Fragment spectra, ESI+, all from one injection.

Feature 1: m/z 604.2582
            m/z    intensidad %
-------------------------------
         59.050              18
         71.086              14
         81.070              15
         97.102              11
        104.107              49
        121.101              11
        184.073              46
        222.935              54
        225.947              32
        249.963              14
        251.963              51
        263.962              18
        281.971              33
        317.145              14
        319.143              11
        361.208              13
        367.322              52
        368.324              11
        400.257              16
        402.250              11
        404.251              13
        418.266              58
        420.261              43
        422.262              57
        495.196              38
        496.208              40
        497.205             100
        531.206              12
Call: Small ions: 121.101 C9H13+, 104.107 C5H14NO+, 97.102 C7H13+, 81.070 C6H9+, 71.086 C5H11+, 59.050 C3H7O+. Commonly read as 104.107 (choline), though other structures fit. tR 39.5 min.

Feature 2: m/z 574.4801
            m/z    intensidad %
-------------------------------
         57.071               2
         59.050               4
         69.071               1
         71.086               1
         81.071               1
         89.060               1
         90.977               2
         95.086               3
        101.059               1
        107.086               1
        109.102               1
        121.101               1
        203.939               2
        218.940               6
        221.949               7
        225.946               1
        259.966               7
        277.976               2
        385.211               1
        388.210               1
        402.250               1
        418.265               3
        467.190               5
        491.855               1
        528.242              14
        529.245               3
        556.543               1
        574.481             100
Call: Small ions: 121.101 C9H13+, 109.102 C8H13+, 107.086 C8H11+, 95.086 C7H11+, 89.060 C4H9O2+, 81.071 C6H9+, 71.086 C5H11+, 69.071 C5H9+, 59.050 C3H7O+, 57.071 C4H9+. tR 39.5 min.

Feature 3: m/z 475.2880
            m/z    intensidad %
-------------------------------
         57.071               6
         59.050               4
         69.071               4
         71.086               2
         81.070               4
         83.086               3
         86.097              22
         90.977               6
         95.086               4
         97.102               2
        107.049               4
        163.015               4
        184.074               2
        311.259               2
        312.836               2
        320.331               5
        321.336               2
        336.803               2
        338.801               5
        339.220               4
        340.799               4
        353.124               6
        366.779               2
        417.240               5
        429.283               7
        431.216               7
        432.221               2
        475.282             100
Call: Neutral losses: CH2O2 to 429.283. Small ions: 107.049 C7H7O+, 97.102 C7H13+, 95.086 C7H11+, 86.097 C5H12N+, 83.086 C6H11+, 81.070 C6H9+, 71.086 C5H11+, 69.071 C5H9+, 59.050 C3H7O+, 57.071 C4H9+. tR 39.5 min.

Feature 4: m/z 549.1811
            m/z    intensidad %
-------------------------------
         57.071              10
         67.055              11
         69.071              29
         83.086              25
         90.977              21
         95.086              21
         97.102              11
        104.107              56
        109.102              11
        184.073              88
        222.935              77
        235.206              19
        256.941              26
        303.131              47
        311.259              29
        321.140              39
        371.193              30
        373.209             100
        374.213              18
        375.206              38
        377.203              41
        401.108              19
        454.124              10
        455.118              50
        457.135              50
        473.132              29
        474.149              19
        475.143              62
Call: Neutral losses: C2H5NO2 to 474.149. Small ions: 109.102 C8H13+, 104.107 C5H14NO+, 97.102 C7H13+, 95.086 C7H11+, 83.086 C6H11+, 69.071 C5H9+, 67.055 C5H7+, 57.071 C4H9+. Commonly read as 104.107 (choline), though other structures fit. tR 39.6 min.

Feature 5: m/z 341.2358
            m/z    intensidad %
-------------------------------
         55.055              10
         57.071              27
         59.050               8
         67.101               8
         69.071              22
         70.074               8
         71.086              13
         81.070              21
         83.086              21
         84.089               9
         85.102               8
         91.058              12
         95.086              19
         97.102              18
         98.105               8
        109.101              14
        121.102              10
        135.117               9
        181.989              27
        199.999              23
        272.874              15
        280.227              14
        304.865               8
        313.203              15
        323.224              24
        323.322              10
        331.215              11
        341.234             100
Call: Small ions: 135.117 C10H15+, 121.102 C9H13+, 109.101 C8H13+, 97.102 C7H13+, 95.086 C7H11+, 85.102 C6H13+, 83.086 C6H11+, 81.070 C6H9+, 71.086 C5H11+, 69.071 C5H9+, 59.050 C3H7O+, 57.071 C4H9+, 55.055 C4H7+. tR 39.6 min.

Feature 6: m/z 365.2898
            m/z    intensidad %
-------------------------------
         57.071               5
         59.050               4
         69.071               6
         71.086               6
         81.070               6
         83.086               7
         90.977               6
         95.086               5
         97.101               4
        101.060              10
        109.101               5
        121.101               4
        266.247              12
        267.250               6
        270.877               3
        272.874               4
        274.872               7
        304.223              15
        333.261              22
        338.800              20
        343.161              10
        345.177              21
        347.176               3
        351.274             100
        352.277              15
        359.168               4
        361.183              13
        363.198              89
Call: Small ions: 109.101 C8H13+, 101.060 C5H9O2+, 95.086 C7H11+, 83.086 C6H11+, 81.070 C6H9+, 71.086 C5H11+, 69.071 C5H9+, 57.071 C4H9+. tR 39.6 min.

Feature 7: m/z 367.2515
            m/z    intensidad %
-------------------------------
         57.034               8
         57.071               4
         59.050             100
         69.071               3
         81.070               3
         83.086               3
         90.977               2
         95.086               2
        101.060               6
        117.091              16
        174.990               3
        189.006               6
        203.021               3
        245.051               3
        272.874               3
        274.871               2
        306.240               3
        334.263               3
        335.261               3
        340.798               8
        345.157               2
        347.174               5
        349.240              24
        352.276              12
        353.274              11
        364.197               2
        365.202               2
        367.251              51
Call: Ranked ion formulas (unconfirmed): C18H39O5S+, score 0.76. The first would be C18H38O5S as [M+H]+. If C18H39O5S+: main product ions: 349.240 C18H37O4S+, 117.091 C6H13O2+, 101.060 C5H9O2+, 59.050 C3H7O+, 57.071 C4H9+, 57.034 C3H5O+. tR 39.6 min.

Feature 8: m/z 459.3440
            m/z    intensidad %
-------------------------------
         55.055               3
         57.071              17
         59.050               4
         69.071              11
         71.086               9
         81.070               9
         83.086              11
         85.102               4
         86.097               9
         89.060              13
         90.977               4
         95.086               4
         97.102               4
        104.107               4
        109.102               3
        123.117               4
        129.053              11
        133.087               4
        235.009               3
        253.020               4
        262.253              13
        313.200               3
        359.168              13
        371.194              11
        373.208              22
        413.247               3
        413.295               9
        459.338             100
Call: Small ions: 133.087 C6H13O3+, 123.117 C9H15+, 109.102 C8H13+, 104.107 C5H14NO+, 97.102 C7H13+, 95.086 C7H11+, 89.060 C4H9O2+, 86.097 C5H12N+, 85.102 C6H13+, 83.086 C6H11+, 81.070 C6H9+, 71.086 C5H11+, 69.071 C5H9+, 59.050 C3H7O+, 57.071 C4H9+, 55.055 C4H7+. Commonly read as 133.087 (polyethylene glycol unit), 104.107 (choline), 89.060 (polyethylene glycol unit), though other structures fit. tR 39.7 min.

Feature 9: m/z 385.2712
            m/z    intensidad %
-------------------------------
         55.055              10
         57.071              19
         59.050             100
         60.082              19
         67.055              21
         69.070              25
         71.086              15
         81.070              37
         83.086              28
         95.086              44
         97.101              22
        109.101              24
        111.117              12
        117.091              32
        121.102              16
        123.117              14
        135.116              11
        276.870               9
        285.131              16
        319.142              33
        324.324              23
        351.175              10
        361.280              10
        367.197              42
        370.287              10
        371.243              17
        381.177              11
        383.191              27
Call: Small ions: 123.117 C9H15+, 121.102 C9H13+, 117.091 C6H13O2+, 111.117 C8H15+, 109.101 C8H13+, 97.101 C7H13+, 95.086 C7H11+, 83.086 C6H11+, 81.070 C6H9+, 71.086 C5H11+, 69.070 C5H9+, 67.055 C5H7+, 60.082 C3H10N+, 59.050 C3H7O+, 55.055 C4H7+. tR 39.7 min.

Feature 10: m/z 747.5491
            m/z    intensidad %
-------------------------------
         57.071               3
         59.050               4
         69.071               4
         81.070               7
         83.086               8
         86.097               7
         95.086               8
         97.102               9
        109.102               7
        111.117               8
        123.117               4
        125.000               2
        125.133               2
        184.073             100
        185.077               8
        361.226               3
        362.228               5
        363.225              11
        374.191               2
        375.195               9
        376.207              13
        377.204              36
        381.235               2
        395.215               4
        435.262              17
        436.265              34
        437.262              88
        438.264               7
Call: Small ions: 111.117 C8H15+, 109.102 C8H13+, 97.102 C7H13+, 95.086 C7H11+, 86.097 C5H12N+, 83.086 C6H11+, 81.070 C6H9+. tR 39.7 min.

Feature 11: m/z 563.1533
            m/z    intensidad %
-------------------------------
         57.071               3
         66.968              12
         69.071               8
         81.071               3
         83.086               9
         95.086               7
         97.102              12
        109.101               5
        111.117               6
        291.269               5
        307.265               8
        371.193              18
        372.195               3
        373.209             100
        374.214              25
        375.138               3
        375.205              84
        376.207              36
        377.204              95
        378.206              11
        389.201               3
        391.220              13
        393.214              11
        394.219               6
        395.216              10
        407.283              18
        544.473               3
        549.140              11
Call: Small ions: 111.117 C8H15+, 97.102 C7H13+, 95.086 C7H11+, 83.086 C6H11+, 69.071 C5H9+. tR 39.7 min.

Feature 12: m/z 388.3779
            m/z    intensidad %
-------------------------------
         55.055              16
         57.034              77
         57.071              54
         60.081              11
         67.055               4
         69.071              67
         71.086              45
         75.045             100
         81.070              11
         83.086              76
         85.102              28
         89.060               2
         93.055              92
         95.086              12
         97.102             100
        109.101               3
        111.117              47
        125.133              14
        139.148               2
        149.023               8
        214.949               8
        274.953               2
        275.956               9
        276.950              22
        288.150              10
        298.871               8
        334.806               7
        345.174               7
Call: Ion C23H50NO3+, likely [M+NH4]+ of C23H46O3; structure open. Estimated probability 0.93. tR 39.7 min.
Assigned peaks: 125.133 C9H17+; 111.117 C8H15+; 97.102 C7H13+; 95.086 C7H11+; 93.055 C3H9O3+; 85.102 C6H13+; 83.086 C6H11+; 81.070 C6H9+; 75.045 C3H7O2+; 71.086 C5H11+; 69.071 C5H9+; 57.071 C4H9+; 57.034 C3H5O+; 55.055 C4H7+

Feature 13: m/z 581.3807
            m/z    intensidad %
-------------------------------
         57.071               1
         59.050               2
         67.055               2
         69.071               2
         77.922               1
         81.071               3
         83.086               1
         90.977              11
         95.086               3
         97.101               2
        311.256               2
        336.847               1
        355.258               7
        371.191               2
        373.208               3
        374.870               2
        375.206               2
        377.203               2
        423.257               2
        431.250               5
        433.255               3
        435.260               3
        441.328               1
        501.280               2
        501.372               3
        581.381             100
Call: Best ion formula, uncertain: C34H54NaO6+. This ion alone may not settle the call. tR 39.7 min.

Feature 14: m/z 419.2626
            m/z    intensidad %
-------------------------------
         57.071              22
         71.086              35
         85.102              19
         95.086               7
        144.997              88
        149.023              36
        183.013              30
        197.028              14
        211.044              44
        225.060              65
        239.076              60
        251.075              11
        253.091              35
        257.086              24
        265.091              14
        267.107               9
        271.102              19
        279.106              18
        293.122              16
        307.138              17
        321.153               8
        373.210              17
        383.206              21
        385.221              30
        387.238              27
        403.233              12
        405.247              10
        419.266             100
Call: Neutral losses: CH4O to 387.238. Small ions: 95.086 C7H11+, 85.102 C6H13+, 71.086 C5H11+, 57.071 C4H9+. tR 39.7 min.

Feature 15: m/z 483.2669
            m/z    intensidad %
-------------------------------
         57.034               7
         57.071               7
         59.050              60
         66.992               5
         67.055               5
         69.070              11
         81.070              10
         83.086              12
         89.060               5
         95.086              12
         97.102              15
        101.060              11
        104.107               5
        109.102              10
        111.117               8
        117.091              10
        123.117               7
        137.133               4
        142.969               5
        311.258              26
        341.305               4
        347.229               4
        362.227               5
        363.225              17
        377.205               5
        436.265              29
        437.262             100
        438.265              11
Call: Neutral losses: CH2O2 to 437.262. Small ions: 123.117 C9H15+, 117.091 C6H13O2+, 111.117 C8H15+, 109.102 C8H13+, 101.060 C5H9O2+, 97.102 C7H13+, 95.086 C7H11+, 83.086 C6H11+, 81.070 C6H9+, 69.070 C5H9+, 59.050 C3H7O+, 57.071 C4H9+. Ranked ion formulas (unconfirmed): C19H39N4O10+, score 0.11. tR 39.7 min.

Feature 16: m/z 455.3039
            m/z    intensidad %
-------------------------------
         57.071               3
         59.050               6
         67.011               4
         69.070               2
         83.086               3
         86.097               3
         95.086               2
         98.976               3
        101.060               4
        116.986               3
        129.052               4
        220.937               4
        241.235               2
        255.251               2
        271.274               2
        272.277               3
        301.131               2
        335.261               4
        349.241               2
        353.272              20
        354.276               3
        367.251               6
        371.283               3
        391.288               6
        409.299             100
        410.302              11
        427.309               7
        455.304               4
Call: Neutral losses: CH2O2 to 409.299. Small ions: 59.050 C3H7O+. tR 39.8 min.

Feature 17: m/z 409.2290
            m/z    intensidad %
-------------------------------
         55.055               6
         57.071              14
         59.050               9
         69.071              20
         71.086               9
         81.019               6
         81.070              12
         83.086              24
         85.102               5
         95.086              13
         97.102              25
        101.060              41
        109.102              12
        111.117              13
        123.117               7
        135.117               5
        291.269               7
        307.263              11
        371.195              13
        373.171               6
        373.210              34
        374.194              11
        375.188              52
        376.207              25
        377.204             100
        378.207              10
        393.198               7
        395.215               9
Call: Neutral losses: CH4O to 377.204, H2O + NH3 to 374.194, 2 H2O to 373.210. Ranked ion formulas (unconfirmed): C16H33N4O8+, score 0.56. The first would be C16H32N4O8 as [M+H]+. If C16H33N4O8+: assigned ions: 395.215 C15H31N4O8+, 393.198 C15H29N4O8+, 377.204 C15H29N4O7+, 375.188 C15H27N4O7+, 374.194 C16H28N3O7+, 373.210 C16H29N4O6+, 135.117 C10H15+, 123.117 C9H15+, 111.117 C8H15+, 109.102 C8H13+, 101.060 C5H9O2+, 97.102 C7H13+, 95.086 C7H11+, 85.102 C6H13+, 83.086 C6H11+, 81.070 C6H9+, 71.086 C5H11+, 69.071 C5H9+, 59.050 C3H7O+, 57.071 C4H9+, 55.055 C4H7+. tR 39.8 min.

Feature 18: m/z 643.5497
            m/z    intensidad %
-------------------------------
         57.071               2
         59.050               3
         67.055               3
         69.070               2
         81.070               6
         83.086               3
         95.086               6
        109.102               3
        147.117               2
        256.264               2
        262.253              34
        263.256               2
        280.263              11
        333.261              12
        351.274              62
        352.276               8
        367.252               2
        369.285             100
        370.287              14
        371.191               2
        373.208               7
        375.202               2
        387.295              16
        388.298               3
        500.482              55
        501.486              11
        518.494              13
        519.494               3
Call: Small ions: 95.086 C7H11+, 81.070 C6H9+. tR 39.8 min.

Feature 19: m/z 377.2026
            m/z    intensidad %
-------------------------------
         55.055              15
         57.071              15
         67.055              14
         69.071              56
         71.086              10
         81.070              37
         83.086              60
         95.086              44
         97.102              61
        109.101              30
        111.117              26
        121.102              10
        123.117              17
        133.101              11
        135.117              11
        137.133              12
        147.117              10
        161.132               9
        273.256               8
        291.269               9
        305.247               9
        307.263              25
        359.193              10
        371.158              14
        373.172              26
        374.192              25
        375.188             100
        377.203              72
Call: Ranked ion formulas (unconfirmed): C24H26FN2O+, score 0.65; C15H29N4O7+, score 0.22; C26H30Cl+, score 0.08. The first would be C24H25FN2O as [M+H]+. If C24H26FN2O+: assigned ions: 359.193 C24H24FN2+, 161.132 C12H17+, 147.117 C11H15+, 137.133 C10H17+, 135.117 C10H15+, 133.101 C10H13+, 123.117 C9H15+, 121.102 C9H13+, 111.117 C8H15+, 109.101 C8H13+, 97.102 C7H13+, 95.086 C7H11+, 83.086 C6H11+, 81.070 C6H9+, 71.086 C5H11+, 69.071 C5H9+, 67.055 C5H7+, 57.071 C4H9+, 55.055 C4H7+. tR 39.8 min.

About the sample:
Organism: Bathymodiolus azoricus
Acquired on: Q Exactive
Preparation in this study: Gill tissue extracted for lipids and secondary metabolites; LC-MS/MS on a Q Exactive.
Material: gill tissue
Dataset: Bathymodiolus comp
Accession: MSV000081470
